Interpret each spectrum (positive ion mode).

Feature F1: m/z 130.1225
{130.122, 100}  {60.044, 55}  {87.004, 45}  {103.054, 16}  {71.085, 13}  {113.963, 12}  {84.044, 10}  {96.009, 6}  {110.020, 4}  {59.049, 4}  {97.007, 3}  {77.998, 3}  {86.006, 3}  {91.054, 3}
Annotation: Best ion formula, uncertain: C7H16NO+. Observed at 2.9 min.

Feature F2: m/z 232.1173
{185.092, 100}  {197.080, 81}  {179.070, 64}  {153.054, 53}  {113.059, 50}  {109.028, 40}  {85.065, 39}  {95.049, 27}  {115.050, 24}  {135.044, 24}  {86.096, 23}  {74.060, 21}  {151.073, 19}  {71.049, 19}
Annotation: The ion is C10H18NO5+. Observed at 0.6 min.
Fragment ions: 197.080 C10H13O4+ (H2O + NH3 lost); 179.070 C10H11O3+ (2 H2O + NH3 lost); 153.054 C8H9O3+ (C2H9NO2 lost); 135.044 C8H7O2+ (C2H11NO3 lost); 113.059 C6H9O2+; 109.028 C6H5O2+; 95.049 C6H7O+; 85.065 C5H9O+; 71.049 C4H7O+

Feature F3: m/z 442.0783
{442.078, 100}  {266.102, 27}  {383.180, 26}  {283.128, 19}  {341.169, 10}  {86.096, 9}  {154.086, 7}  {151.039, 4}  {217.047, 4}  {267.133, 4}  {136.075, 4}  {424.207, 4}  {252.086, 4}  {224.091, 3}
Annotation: Fragments with one fitting formula: 154.086 C8H12NO2+, 136.075 C8H10NO+, 86.096 C5H12N+. Commonly read as 86.096 (leucine or isoleucine immonium), though other structures fit. No formula scored well. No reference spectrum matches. Observed at 3.5 min.

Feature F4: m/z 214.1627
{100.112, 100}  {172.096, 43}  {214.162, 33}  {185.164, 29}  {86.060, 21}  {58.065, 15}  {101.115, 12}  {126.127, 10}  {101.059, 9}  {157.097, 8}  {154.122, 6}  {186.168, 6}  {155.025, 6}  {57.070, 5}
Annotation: Likely formula C11H20N2O2 ([M+H]+, ion C11H21N2O2+). What was isolated is the M+1 isotope of that ion. Observed at 3.3 min.

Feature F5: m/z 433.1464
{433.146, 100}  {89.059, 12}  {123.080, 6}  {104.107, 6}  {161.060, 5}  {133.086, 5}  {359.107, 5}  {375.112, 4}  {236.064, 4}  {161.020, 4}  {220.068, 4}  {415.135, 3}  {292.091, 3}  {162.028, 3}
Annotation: Losses from the precursor: H2O to 415.135. Fragments with one fitting formula: 133.086 C6H13O3+, 123.080 C8H11O+, 104.107 C5H14NO+, 89.059 C4H9O2+. Commonly read as 133.086 (polyethylene glycol unit), 104.107 (choline), 89.059 (polyethylene glycol unit), though other structures fit. No formula scored well. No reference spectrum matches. Observed at 2.9 min.

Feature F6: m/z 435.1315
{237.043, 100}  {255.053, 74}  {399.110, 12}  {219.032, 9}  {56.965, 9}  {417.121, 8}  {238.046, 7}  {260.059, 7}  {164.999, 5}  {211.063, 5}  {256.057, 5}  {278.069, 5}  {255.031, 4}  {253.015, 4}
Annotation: Losses from the precursor: 2 H2O to 399.110. Ranked ion formulas (unconfirmed): C19H23N4O6S+ (85% of fragment height). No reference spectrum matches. Observed at 2.5 min.

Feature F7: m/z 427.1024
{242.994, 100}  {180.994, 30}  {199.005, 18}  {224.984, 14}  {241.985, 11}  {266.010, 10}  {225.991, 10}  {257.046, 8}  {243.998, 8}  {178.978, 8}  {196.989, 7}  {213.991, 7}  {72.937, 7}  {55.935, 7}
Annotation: Likely iron adduct ion: FeC18H27O8+. Observed at 2.7 min.

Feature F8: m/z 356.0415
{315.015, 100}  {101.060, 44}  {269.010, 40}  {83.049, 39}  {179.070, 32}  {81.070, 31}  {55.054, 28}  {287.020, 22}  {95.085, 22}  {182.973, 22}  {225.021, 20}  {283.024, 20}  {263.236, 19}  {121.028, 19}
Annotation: Reads as metal adduct ion. Observed at 1.0 min.

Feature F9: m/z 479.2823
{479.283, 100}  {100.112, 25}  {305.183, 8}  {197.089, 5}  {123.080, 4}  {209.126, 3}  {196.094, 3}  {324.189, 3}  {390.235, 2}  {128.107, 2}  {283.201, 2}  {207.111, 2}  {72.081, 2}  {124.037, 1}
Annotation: Fragments with one fitting formula: 128.107 C7H14NO+, 123.080 C8H11O+, 100.112 C6H14N+, 72.081 C4H10N+. No formula scored well. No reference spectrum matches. Observed at 3.8 min.

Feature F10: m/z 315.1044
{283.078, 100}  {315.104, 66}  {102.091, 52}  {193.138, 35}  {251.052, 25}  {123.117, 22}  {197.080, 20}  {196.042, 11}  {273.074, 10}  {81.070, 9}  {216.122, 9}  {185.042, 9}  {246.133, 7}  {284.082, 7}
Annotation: Losses from the precursor: CH4O to 283.078. Fragments with one fitting formula: 102.091 C5H12NO+, 81.070 C6H9+. No formula scored well. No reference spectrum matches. Observed at 2.7 min.

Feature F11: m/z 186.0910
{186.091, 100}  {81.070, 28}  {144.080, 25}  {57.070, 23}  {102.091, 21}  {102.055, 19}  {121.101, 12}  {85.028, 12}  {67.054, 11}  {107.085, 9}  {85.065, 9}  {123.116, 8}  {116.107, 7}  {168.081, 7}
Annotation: The ion is C12H12NO+. Observed at 3.5 min.

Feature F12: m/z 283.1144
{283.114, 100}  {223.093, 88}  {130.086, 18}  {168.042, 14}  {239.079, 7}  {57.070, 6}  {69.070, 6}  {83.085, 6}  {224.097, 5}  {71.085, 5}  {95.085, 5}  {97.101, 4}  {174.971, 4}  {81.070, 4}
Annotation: Likely formula C12H20O6 ([M+Na]+, ion C12H20NaO6+). Observed at 2.8 min.
Fragment ions: 283.114 C12H20NaO6+ precursor; 223.093 C10H16NaO4+ (C2H4O2 lost); 97.101 C7H13+; 95.085 C7H11+; 83.085 C6H11+; 81.070 C6H9+; 71.085 C5H11+; 69.070 C5H9+; 57.070 C4H9+

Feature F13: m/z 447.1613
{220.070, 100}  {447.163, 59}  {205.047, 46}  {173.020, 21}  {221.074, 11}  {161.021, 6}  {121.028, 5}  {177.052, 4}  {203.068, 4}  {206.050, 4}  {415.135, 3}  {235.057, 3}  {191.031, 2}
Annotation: Tentatively COc1cc(C(O)C(CO)Oc2c(OC)cc(C(C)O)cc2OC)cc(OC)c1O or a related isomer (C21H28O9, [M+Na]+). Observed at 3.0 min.
Chance of each structure for C21H28O9 [M+Na]+: COc1cc(C(O)C(CO)Oc2c(OC)cc(C(C)O)cc2OC)cc(OC)c1O 35%; something else 65%
Fragment ions: 447.163 C21H28NaO9+ precursor; 220.070 C10H13NaO4+•; 205.047 C9H10NaO4+; 173.020 C8H6NaO3+; 161.021 C7H6NaO3+; 121.028 C7H5O2+

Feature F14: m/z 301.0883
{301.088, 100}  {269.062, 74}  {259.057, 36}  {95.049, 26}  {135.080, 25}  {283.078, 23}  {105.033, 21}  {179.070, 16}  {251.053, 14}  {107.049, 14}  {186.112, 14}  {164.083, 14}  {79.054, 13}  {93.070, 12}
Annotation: Losses from the precursor: H2O to 283.078, CH4O to 269.062. Fragments with one fitting formula: 135.080 C9H11O+, 107.049 C7H7O+, 95.049 C6H7O+, 93.070 C7H9+, 79.054 C6H7+. No formula scored well. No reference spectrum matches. Observed at 2.4 min.

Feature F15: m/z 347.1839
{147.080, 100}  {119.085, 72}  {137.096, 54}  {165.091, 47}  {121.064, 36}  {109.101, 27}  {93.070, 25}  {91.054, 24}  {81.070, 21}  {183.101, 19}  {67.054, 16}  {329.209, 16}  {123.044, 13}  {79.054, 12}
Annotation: Best ion formula, uncertain: C20H27O5+. Observed at 3.3 min.
Fragment ions: 183.101 C10H15O3+; 165.091 C10H13O2+; 147.080 C10H11O+; 137.096 C9H13O+; 123.044 C7H7O2+; 121.064 C8H9O+; 119.085 C9H11+; 109.101 C8H13+; 93.070 C7H9+; 91.054 C7H7+; 81.070 C6H9+; 79.054 C6H7+; 67.054 C5H7+

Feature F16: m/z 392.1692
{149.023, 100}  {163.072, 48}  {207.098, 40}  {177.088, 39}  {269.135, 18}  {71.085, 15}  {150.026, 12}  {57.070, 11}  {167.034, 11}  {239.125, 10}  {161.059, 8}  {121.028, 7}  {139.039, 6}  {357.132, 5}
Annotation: Likely formula C20H22O7 ([M+NH4]+, ion C20H26NO7+). Some main peaks are unassigned, so the spectrum may be mixed. Observed at 4.0 min.

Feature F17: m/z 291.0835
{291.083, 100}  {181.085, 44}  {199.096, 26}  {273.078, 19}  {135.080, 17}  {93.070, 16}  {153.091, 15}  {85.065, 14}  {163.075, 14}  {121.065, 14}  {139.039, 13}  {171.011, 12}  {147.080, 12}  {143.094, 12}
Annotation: Best ion formula, uncertain: C13H16NaO6+. This ion alone may not settle the call. Observed at 3.2 min.
Fragment ions: 291.083 C13H16NaO6+ precursor; 199.096 C10H15O4+ (C3HNaO2 lost); 181.085 C10H13O3+; 163.075 C10H11O2+; 153.091 C9H13O2+; 147.080 C10H11O+; 139.039 C7H7O3+; 135.080 C9H11O+; 121.065 C8H9O+; 93.070 C7H9+; 85.065 C5H9O+

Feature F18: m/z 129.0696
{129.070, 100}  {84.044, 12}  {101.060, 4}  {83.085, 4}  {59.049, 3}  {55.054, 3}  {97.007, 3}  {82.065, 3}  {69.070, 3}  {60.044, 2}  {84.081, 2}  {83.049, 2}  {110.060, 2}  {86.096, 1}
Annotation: Fragments with one fitting formula: 55.054 C4H7+. No formula scored well. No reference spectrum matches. Observed at 3.2 min.

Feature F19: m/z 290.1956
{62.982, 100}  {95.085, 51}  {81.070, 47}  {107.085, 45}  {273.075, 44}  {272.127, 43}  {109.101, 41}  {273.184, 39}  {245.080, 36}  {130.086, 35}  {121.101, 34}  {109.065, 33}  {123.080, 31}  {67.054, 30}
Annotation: Best ion formula, uncertain: C14H28NO5+. This scan alone may not settle the call. Observed at 3.9 min.
Fragment ions: 123.080 C8H11O+; 121.101 C9H13+; 109.101 C8H13+; 109.065 C7H9O+; 107.085 C8H11+; 95.085 C7H11+; 81.070 C6H9+; 67.054 C5H7+

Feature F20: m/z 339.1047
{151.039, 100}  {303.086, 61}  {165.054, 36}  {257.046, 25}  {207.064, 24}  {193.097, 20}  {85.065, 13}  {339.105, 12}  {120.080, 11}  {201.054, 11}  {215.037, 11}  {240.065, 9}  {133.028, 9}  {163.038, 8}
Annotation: Fragments with one fitting formula: 120.080 C8H10N+, 85.065 C5H9O+. No formula scored well. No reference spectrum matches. Observed at 2.7 min.

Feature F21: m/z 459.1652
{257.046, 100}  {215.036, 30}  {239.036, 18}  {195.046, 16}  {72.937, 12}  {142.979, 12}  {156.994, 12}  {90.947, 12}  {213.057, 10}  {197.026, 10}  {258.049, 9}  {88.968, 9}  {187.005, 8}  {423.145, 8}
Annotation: Likely iron adduct ion: FeC17H38NO7Cl+. Observed at 2.7 min.

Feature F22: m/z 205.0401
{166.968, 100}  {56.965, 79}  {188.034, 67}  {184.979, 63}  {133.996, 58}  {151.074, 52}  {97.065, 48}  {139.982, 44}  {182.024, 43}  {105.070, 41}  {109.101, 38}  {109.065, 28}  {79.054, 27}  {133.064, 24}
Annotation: Fragments with one fitting formula: 105.070 C8H9+, 79.054 C6H7+. No formula scored well. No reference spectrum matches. Observed at 2.9 min.

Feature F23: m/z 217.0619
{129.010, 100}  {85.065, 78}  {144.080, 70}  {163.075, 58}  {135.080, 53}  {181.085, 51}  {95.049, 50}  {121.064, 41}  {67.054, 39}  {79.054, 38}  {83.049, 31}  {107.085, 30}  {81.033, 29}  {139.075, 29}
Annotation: Best ion formula, uncertain: C10H14ClO3+. Observed at 1.6 min.
Fragment ions: 181.085 C10H13O3+ (HCl lost); 163.075 C10H11O2+ (H3ClO lost); 139.075 C8H11O2+ (C2H3ClO lost); 135.080 C9H11O+ (CH3ClO2 lost); 129.010 C6H6ClO+ (C4H8O2 lost); 121.064 C8H9O+ (C2H5ClO2 lost); 107.085 C8H11+; 95.049 C6H7O+; 85.065 C5H9O+; 83.049 C5H7O+; 81.033 C5H5O+; 79.054 C6H7+; 67.054 C5H7+

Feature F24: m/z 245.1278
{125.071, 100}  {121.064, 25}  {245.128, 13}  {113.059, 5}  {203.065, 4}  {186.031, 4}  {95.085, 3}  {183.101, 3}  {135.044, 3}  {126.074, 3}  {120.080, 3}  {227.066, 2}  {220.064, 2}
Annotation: Likely formula C14H16N2O2 ([M+H]+, ion C14H17N2O2+). Observed at 2.9 min.
Fragment ions: 245.128 C14H17N2O2+ precursor; 125.071 C6H9N2O+; 121.064 C8H9O+; 113.059 C6H9O2+

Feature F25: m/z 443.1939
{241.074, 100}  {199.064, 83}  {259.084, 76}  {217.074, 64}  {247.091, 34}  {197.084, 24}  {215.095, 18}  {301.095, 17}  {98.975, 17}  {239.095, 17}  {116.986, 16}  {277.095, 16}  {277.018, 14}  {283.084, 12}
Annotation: Reads as metal adduct ion. Observed at 2.7 min.

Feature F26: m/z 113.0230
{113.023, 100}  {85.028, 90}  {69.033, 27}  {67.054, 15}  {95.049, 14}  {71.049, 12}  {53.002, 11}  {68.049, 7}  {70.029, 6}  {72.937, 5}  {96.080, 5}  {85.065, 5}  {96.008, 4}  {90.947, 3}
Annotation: Likely formula C5H4O3 ([M+H]+, ion C5H5O3+). Observed at 0.5 min.
Chance of each structure for C5H4O3 [M+H]+: Citraconic anhydride, CC1=CC(=O)OC1=O 4%; 2,7-dioxabicyclo[4.1.0]hept-4-en-3-one, O=C1C=CC2OC2O1 4%; 5-hydroxyfuran-2-carbaldehyde, O=Cc1ccc(O)o1 3%; something else 89%
Fragment ions: 113.023 C5H5O3+ precursor; 85.028 C4H5O2+ (CO lost); 69.033 C4H5O+ (CO2 lost); 53.002 C3HO+ (C2H4O2 lost)

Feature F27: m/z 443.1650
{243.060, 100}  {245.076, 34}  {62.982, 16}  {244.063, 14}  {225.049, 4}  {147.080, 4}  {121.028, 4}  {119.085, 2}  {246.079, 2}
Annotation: Ranked ion formulas (unconfirmed): C23H28ClN4OS+ (86% of fragment height). If right, neutral C23H27ClN4OS, [M+H]+. Assuming C23H28ClN4OS+: fragment formulas: 245.076 C12H18ClOS+, 243.060 C12H16ClOS+, 225.049 C12H14ClS+. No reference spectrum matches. Observed at 2.5 min.

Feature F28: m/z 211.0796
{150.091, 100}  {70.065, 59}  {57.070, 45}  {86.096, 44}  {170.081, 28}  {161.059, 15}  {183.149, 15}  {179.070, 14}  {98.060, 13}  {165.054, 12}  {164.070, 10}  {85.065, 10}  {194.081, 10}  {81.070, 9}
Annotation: Fragments with one fitting formula: 85.065 C5H9O+, 81.070 C6H9+, 57.070 C4H9+. No formula scored well. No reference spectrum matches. Observed at 2.8 min.

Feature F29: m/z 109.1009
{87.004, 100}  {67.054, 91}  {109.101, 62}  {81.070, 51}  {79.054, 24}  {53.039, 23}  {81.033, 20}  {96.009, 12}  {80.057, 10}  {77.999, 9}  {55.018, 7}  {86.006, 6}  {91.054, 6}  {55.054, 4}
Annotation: The ion is C8H13+. Observed at 3.4 min.
Fragment ions: 109.101 C8H13+ precursor; 81.070 C6H9+ (C2H4 lost); 79.054 C6H7+ (C2H6 lost); 67.054 C5H7+ (C3H6 lost); 53.039 C4H5+ (C4H8 lost)

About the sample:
Organism: Alternaria
MS platform: Q Exactive
Study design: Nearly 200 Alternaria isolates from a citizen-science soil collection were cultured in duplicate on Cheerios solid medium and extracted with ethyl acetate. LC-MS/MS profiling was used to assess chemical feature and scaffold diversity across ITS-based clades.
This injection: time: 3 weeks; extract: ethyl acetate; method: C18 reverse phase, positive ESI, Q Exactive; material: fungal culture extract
Data set: Chemical and Genetic Fungal Diversity
Accession: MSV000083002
